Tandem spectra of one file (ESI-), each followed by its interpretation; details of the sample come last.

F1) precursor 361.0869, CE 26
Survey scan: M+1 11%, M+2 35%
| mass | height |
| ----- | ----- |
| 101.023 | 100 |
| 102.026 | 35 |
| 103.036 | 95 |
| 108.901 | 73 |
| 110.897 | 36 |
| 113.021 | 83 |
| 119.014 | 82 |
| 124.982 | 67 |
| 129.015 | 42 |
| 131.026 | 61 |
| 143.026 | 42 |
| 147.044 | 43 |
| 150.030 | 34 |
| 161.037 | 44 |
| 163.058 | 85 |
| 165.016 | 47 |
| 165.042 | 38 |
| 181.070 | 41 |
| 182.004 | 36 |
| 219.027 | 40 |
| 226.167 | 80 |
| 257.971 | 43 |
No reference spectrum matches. Formula: undetermined. By mass alone: 101.023 C4H5O3-. RT 6.5 min.

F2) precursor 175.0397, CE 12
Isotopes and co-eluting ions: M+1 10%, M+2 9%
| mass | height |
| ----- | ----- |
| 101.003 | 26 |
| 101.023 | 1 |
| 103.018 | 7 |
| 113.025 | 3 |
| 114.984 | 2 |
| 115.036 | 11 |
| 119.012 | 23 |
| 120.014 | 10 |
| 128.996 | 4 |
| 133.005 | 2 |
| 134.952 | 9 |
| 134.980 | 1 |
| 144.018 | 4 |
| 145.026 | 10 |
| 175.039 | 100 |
Best ion formula, uncertain: C10H7O3-. This scan alone may not settle the call. RT 6.6 min.

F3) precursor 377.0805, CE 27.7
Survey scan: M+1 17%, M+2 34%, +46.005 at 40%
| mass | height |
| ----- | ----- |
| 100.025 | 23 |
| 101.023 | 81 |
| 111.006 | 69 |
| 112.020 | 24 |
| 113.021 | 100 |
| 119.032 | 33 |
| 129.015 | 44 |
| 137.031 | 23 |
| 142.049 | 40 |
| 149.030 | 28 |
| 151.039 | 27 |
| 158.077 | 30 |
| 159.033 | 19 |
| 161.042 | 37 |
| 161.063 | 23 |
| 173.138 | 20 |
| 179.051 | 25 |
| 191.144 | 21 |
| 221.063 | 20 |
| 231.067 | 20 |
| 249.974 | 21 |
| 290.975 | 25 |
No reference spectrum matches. Formula: undetermined. By mass alone: 142.049 C6H8NO3-, 101.023 C4H5O3-. RT 6.7 min.

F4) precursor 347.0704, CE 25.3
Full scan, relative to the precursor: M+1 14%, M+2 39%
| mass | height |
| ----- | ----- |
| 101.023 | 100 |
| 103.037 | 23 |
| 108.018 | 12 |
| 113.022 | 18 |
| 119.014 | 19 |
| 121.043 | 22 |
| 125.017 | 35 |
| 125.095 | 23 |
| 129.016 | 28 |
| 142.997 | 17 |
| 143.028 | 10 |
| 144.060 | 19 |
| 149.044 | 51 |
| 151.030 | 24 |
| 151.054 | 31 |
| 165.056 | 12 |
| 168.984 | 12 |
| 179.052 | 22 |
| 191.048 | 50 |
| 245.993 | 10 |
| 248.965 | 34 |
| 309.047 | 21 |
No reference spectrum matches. Formula: undetermined. By mass alone: 142.997 C5H3O5-, 101.023 C4H5O3-. RT 6.7 min.

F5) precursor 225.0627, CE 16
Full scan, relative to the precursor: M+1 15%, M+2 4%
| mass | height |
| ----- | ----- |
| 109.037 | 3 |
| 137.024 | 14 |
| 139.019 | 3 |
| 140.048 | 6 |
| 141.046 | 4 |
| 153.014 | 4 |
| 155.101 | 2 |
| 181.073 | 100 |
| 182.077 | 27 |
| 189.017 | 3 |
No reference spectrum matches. Ranked ion formulas (unconfirmed): C6H14N2O5P- (58% of fragment height). If right, neutral C6H15N2O5P, [M-H]-. Under C6H14N2O5P-: main product ions: 181.073 C5H14N2O3P-, 140.048 C3H11NO3P-. Losses from the precursor: CO2 to 181.073. RT 6.8 min.

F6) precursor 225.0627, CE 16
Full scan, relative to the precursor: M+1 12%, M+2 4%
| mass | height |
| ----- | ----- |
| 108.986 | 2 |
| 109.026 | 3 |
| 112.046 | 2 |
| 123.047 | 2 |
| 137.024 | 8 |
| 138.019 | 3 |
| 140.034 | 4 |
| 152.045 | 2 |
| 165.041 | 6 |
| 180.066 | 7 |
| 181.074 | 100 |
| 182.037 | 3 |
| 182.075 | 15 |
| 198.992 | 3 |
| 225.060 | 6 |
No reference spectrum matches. Ranked ion formulas (unconfirmed): C6H14N2O5P- (46% of fragment height). Losses from the precursor: CO2 to 181.074. RT 6.9 min.

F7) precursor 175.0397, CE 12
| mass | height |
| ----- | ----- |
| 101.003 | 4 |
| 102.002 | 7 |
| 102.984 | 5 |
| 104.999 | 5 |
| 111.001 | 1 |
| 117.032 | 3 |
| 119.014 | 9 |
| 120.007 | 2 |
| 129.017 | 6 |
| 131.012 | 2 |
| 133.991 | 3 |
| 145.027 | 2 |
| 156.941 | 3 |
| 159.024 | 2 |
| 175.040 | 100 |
Best ion formula, uncertain: C10H7O3-. This scan alone may not settle the call. RT 7.0 min.

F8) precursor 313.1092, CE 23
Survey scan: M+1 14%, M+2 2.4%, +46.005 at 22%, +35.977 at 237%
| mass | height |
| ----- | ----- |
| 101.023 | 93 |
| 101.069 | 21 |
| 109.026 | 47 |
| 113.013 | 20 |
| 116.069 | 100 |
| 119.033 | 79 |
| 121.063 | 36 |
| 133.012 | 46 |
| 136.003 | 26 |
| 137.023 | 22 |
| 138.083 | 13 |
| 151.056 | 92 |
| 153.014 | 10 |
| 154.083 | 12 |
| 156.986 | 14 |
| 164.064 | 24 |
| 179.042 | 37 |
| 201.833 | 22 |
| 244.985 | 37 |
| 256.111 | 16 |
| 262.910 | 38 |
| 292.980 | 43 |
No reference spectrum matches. Formula: undetermined. Losses from the precursor: C6H10O5 to 151.056. By mass alone: 101.023 C4H5O3-. RT 7.0 min.

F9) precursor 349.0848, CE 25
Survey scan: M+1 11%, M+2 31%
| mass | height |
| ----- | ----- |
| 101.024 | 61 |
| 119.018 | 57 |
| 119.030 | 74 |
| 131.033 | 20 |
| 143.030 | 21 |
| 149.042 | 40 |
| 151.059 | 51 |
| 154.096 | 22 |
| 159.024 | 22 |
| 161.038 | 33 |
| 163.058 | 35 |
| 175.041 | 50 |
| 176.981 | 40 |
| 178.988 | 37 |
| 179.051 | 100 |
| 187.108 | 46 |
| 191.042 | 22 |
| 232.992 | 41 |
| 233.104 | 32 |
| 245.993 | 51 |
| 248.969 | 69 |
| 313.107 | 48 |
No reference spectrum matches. Formula: undetermined. Losses from the precursor: HCl to 313.107. By mass alone: 101.024 C4H5O3-. RT 7.0 min.

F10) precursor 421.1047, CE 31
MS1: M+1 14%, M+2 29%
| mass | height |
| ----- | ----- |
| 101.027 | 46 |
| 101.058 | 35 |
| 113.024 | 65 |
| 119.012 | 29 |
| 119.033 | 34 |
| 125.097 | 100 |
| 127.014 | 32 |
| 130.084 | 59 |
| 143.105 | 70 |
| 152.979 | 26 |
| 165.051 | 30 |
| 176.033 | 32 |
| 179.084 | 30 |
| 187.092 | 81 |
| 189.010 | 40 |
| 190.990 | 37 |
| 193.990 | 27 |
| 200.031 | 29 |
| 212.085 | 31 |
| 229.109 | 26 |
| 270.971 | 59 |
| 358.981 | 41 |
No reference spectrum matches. Formula: undetermined. By mass alone: 125.097 C8H13O-, 113.024 C5H5O3-. Often a marker: 113.024 (hexuronic acid or hexose fragment); isomers are possible. RT 7.2 min.

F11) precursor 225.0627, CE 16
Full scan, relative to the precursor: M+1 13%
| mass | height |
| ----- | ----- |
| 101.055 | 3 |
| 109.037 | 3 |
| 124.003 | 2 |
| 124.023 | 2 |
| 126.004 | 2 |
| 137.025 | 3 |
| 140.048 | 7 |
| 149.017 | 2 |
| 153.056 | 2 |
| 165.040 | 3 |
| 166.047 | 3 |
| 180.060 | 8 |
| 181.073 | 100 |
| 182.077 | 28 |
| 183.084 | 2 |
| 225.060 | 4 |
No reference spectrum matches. Ranked ion formulas (unconfirmed): C6H14N2O5P- (32% of fragment height). Losses from the precursor: CO2 to 181.073. RT 7.2 min.

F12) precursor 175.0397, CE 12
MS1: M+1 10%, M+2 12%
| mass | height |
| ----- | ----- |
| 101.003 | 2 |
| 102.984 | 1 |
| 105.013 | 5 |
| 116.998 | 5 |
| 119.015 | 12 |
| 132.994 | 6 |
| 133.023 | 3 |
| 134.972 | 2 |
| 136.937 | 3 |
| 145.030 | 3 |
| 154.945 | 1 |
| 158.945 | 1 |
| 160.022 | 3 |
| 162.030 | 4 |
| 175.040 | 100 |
Best ion formula, uncertain: C10H7O3-. This scan alone may not settle the call. RT 7.3 min.

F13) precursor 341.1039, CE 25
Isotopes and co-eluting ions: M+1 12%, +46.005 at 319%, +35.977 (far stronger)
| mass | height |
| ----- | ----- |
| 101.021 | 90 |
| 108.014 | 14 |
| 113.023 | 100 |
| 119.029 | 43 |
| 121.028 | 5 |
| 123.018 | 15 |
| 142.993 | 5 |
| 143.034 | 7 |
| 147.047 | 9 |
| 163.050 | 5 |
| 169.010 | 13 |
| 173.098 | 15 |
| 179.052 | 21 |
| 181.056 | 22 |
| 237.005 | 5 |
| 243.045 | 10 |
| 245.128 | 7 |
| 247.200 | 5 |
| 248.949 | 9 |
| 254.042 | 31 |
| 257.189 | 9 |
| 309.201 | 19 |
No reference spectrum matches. Formula: undetermined. Losses from the precursor: C6H10O5 to 179.052. By mass alone: 113.023 C5H5O3-. Often a marker: 113.023 (hexuronic acid or hexose fragment); isomers are possible. RT 7.4 min.

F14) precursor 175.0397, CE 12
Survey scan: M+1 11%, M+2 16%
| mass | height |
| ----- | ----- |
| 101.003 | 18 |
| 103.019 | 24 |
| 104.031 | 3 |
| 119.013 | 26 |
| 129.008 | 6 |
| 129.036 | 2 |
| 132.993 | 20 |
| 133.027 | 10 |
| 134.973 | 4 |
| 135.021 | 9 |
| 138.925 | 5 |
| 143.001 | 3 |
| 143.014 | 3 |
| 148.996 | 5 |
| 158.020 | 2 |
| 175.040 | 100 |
Best ion formula, uncertain: C10H7O3-. This scan alone may not settle the call. RT 7.5 min.

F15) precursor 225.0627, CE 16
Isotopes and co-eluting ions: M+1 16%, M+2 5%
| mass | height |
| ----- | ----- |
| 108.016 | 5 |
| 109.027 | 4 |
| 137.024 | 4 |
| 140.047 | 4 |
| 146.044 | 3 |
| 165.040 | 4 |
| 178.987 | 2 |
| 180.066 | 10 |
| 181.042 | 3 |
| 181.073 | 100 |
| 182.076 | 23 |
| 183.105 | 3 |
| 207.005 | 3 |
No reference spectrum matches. Ranked ion formulas (unconfirmed): C6H14N2O5P- (44% of fragment height). Losses from the precursor: CO2 to 181.073. RT 7.5 min.

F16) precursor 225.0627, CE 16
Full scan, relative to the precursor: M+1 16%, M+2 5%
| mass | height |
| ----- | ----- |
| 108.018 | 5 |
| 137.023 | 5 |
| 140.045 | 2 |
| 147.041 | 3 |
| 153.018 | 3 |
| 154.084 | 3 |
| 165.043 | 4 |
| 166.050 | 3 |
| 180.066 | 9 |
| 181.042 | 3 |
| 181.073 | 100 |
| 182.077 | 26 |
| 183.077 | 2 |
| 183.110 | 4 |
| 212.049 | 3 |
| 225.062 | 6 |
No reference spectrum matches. Ranked ion formulas (unconfirmed): C8H9N4O4- (46% of fragment height); C6H14N2O5P- (51% of fragment height). Losses from the precursor: CO2 to 181.073. RT 7.7 min.

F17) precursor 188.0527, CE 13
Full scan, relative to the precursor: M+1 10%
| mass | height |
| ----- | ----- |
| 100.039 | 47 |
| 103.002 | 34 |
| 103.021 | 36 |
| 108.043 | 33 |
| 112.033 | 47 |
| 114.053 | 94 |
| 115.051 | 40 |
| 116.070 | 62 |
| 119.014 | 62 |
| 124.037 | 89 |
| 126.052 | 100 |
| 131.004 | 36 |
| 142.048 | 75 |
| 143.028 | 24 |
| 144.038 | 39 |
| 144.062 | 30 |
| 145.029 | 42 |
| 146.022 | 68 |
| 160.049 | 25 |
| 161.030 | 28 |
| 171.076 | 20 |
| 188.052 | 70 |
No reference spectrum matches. Formula: undetermined. Losses from the precursor: CO2 to 144.062, CH2O2 to 142.048, CH2O2 + H2O to 124.037, C2H2O3 to 114.053. By mass alone: 116.070 C5H10NO2-. RT 7.7 min.

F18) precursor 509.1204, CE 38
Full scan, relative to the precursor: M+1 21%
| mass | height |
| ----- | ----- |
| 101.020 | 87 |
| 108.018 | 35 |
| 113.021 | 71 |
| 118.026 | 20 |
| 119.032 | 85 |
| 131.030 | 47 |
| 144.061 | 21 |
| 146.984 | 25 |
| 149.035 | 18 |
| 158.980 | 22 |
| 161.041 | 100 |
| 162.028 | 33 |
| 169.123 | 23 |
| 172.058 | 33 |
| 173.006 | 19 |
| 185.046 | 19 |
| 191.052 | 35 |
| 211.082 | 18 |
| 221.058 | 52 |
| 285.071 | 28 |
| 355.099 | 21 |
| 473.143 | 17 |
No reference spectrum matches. Formula: undetermined. Losses from the precursor: HCl to 473.143. RT 7.8 min.

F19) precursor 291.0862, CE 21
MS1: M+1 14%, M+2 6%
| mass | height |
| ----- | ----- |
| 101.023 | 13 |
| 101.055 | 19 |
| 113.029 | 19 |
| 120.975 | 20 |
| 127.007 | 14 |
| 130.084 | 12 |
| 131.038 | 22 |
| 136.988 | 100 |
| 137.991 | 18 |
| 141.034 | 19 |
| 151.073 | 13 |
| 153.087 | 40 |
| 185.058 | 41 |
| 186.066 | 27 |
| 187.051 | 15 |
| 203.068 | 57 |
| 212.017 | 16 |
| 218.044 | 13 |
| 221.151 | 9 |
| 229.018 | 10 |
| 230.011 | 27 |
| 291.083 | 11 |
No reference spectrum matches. Formula: undetermined. By mass alone: 101.023 C4H5O3-. RT 7.9 min.

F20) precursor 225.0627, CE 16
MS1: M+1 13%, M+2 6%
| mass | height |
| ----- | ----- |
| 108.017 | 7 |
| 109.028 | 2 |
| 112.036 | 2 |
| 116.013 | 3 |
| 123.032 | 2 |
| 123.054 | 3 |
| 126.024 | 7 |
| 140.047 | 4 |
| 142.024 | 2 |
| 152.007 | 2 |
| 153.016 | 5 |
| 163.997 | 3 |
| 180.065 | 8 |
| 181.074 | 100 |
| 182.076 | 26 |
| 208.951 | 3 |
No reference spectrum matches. Ranked ion formulas (unconfirmed): C6H14N2O5P- (53% of fragment height). Losses from the precursor: CO2 to 181.074. RT 7.9 min.

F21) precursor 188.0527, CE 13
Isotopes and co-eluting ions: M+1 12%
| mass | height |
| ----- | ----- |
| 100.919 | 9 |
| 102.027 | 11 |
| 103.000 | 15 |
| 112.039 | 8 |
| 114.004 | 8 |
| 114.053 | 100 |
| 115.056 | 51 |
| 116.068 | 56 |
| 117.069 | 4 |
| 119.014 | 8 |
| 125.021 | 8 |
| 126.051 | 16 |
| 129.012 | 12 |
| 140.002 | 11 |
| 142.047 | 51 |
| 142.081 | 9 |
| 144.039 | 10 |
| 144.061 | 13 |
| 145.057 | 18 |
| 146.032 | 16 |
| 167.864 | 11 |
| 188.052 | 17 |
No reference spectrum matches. Formula: undetermined. Losses from the precursor: CH2O2 to 142.047, C2H2O3 to 114.053. By mass alone: 112.039 C5H6NO2-. RT 7.9 min.

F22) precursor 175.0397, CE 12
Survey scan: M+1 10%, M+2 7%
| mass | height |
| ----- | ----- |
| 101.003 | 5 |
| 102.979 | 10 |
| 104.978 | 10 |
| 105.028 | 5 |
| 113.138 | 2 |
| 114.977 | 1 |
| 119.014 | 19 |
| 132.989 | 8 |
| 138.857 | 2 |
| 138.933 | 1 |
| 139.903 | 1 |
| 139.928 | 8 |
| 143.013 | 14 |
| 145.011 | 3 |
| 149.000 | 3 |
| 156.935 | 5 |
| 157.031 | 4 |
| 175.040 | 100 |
Best ion formula, uncertain: C10H7O3-. This scan alone may not settle the call. RT 8.0 min.

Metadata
Organism or sample type: Homo sapiens
Mass spectrometer: Agilent 6550 QTOF
Sample: material: follicular fluid; method: HILIC negative mode; clinical group: unexplained infertility; fertility status: UI; sample source: Follicular fluid
Dataset: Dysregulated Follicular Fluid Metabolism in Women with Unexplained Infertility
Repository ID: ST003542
